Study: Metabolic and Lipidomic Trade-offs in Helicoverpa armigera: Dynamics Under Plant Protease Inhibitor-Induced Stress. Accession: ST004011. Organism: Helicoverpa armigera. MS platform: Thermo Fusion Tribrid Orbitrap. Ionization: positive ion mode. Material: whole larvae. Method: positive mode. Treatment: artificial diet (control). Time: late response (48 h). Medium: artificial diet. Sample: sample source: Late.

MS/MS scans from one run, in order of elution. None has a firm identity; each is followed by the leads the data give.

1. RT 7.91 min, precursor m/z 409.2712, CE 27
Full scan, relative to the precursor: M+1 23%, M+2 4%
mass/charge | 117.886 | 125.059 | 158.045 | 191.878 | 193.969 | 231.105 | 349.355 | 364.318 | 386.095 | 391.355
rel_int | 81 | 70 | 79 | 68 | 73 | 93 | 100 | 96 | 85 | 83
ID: Ion formula C22H42KO4+; adduct and structure open. This ion alone may not settle the call. Much of the strong signal is not assigned to this ion.

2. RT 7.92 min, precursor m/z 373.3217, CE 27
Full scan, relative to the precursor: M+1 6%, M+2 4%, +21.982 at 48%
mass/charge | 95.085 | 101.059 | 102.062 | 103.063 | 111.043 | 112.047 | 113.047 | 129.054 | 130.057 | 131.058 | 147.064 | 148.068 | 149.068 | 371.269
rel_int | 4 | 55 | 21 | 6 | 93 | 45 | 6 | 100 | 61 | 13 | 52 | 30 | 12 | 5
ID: By mass alone: 129.054 C6H9O3+, 111.043 C6H7O2+, 101.059 C5H9O2+.

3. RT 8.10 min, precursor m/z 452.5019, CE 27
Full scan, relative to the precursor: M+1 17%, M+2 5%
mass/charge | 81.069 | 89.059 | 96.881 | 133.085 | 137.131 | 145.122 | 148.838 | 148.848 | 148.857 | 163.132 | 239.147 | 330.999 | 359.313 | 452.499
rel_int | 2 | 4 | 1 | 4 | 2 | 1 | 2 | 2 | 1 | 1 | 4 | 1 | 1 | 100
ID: By mass alone: 163.132 C8H19O3+, 145.122 C8H17O2+, 137.131 C10H17+, 133.085 C6H13O3+, 89.059 C4H9O2+, 81.069 C6H9+. Commonly read as 133.085 (polyethylene glycol unit), 89.059 (polyethylene glycol unit), though other structures fit.

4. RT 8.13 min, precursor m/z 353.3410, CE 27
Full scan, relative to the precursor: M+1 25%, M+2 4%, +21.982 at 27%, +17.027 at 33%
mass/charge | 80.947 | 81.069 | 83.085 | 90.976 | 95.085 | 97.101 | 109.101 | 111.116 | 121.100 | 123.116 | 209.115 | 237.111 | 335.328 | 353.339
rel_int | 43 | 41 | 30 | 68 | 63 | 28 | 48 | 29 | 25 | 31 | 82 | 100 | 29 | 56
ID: Likely formula C23H44O2 ([M+H]+, ion C23H45O2+). (p = 0.77).
Peak assignments: m/z 353.339 C23H45O2+ precursor; m/z 335.328 C23H43O+ loss of H2O; m/z 123.116 C9H15+; m/z 121.100 C9H13+; m/z 111.116 C8H15+; m/z 109.101 C8H13+; m/z 97.101 C7H13+; m/z 95.085 C7H11+; m/z 83.085 C6H11+; m/z 81.069 C6H9+
Possible structures for C23H44O2 [M+H]+ (probability): tricosane-2,21-dione, CCC(=O)CCCCCCCCCCCCCCCCCCC(C)=O (11%); not listed (89%)

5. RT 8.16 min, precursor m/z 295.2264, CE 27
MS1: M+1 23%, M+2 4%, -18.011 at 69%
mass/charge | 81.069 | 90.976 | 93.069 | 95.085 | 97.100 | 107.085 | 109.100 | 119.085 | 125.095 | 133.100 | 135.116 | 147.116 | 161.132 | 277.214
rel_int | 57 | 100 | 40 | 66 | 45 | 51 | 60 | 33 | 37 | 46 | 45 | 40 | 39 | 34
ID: Ion formula C18H31O3+; adduct and structure open. (p = 1.00).
Peak assignments: m/z 277.214 C18H29O2+ loss of H2O; m/z 161.132 C12H17+; m/z 147.116 C11H15+; m/z 135.116 C10H15+; m/z 133.100 C10H13+; m/z 125.095 C8H13O+; m/z 119.085 C9H11+; m/z 109.100 C8H13+; m/z 107.085 C8H11+; m/z 97.100 C7H13+; m/z 95.085 C7H11+; m/z 93.069 C7H9+; m/z 81.069 C6H9+

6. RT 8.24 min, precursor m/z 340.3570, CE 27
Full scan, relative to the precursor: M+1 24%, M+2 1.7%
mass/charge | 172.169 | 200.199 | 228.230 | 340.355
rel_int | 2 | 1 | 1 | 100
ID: Tentatively N-octyltetradecanamide, CCCCCCCCCCCCCC(=O)NCCCCCCCC or a related isomer (C22H45NO, [M+H]+). (p = 0.51).
Peak assignments: m/z 340.355 C22H46NO+ precursor; m/z 228.230 C14H30NO+; m/z 200.199 C12H26NO+; m/z 172.169 C10H22NO+
Possible structures for C22H45NO [M+H]+ (probability): N-octyltetradecanamide, CCCCCCCCCCCCCC(=O)NCCCCCCCC (41%); N-decyldodecanamide, CCCCCCCCCCCC(=O)NCCCCCCCCCC (4%); not listed (55%)

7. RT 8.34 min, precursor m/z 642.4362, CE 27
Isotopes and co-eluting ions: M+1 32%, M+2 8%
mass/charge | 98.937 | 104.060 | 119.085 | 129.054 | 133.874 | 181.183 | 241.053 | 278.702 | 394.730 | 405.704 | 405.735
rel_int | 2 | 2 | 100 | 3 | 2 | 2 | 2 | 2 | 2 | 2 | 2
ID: Candidate ion formulas, none certain: C38H60NO7+ (45% of fragment height); C31H65NO10P+ (50% of fragment height). By mass alone: 119.085 C9H11+.

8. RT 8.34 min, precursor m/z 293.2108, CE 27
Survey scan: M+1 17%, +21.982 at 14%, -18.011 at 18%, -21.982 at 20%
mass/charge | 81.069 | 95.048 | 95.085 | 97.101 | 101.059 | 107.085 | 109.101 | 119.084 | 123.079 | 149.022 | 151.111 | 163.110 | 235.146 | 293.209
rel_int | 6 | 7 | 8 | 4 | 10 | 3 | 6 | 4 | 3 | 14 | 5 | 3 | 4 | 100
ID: Best ion formula, uncertain: C18H29O3+. (p = 0.90).
Peak assignments: m/z 293.209 C18H29O3+ precursor; m/z 163.110 C11H15O+; m/z 151.111 C10H15O+; m/z 123.079 C8H11O+; m/z 119.084 C9H11+; m/z 109.101 C8H13+; m/z 107.085 C8H11+; m/z 101.059 C5H9O2+; m/z 97.101 C7H13+; m/z 95.085 C7H11+; m/z 95.048 C6H7O+; m/z 81.069 C6H9+

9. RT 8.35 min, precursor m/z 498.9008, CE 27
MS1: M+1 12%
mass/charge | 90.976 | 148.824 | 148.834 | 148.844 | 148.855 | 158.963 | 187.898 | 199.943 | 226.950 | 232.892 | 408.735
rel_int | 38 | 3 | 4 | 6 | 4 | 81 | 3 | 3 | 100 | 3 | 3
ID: Probably not a sample metabolite as such: salt cluster ion, C7H3O10F6Na6+. (p = 0.96)

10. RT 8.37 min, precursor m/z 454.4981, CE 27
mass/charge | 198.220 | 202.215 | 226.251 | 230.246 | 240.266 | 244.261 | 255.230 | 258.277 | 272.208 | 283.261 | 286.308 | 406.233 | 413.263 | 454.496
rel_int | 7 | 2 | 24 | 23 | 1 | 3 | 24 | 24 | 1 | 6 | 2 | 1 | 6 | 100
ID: Best ion formula, uncertain: C30H64NO+. (p = 0.69) The spectrum may be mixed.
Peak assignments: m/z 454.496 C30H64NO+ precursor; m/z 286.308 C18H40NO+; m/z 258.277 C16H36NO+; m/z 244.261 C15H34NO+; m/z 240.266 C16H34N+; m/z 230.246 C14H32NO+; m/z 226.251 C15H32N+; m/z 202.215 C12H28NO+; m/z 198.220 C13H28N+
Possible structures for C30H63NO [M+H]+ (probability): N-hexadecyl-N-tetradecylhydroxylamine, CCCCCCCCCCCCCCCCN(O)CCCCCCCCCCCCCC (6%); CCCCCCCCCCCCCCC[NH+]([O-])CCCCCCCCCCCCCCC (in silico) (5%); not listed (89%)

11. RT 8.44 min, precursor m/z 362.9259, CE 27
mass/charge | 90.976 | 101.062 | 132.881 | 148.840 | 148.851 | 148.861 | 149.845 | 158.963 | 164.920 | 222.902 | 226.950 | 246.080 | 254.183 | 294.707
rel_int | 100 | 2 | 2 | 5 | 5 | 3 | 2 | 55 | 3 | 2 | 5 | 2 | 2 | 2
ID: Probably not a sample metabolite as such: salt cluster ion, C5H5O10Na6+. (p = 0.94)

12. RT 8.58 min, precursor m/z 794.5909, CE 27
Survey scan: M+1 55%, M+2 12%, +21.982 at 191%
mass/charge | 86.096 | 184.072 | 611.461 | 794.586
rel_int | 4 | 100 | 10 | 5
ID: A weak lead: PC O-34:1;O3, C42H84NO10P, [M+H]+. (p = 0.64).
Peak assignments: m/z 794.586 C42H85NO10P+ precursor; m/z 611.461 C32H68O8P+; m/z 184.072 C5H15NO4P+

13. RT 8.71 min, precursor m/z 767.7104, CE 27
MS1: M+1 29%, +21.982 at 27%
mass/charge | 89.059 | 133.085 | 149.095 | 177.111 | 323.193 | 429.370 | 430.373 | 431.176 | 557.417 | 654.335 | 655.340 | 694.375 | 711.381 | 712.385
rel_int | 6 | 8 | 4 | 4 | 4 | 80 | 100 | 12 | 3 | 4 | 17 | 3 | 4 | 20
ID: By mass alone: 133.085 C6H13O3+, 89.059 C4H9O2+.

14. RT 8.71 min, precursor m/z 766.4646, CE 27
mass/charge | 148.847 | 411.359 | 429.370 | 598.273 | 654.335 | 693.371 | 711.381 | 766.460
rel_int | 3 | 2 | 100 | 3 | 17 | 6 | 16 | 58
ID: Tentatively Iscotrizinol, CCCCC(CC)COC(=O)c1ccc(Nc2nc(Nc3ccc(C(=O)NC(C)(C)C)cc3)nc(Nc3ccc(C(=O)OCC(CC)CCCC)cc3)n2)cc1 or a related isomer (C44H59N7O5, [M+H]+). (p = 0.58) The spectrum may be mixed.
Peak assignments: m/z 766.460 C44H60N7O5+ precursor; m/z 693.371 C40H49N6O5+ loss of C4H11N; m/z 654.335 C36H44N7O5+
Possible structures for C44H59N7O5 [M+H]+ (probability): Iscotrizinol, CCCCC(CC)COC(=O)c1ccc(Nc2nc(Nc3ccc(C(=O)NC(C)(C)C)cc3)nc(Nc3ccc(C(=O)OCC(CC)CCCC)cc3)n2)cc1 (34%); not listed (66%)

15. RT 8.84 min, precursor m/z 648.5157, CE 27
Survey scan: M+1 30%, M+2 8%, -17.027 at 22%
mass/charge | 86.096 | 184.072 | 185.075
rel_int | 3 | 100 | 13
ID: [M+H]+ of SM 30:1;O2, C35H71N2O6P. What was isolated is the M+1 isotope of that ion. (p = 0.91)
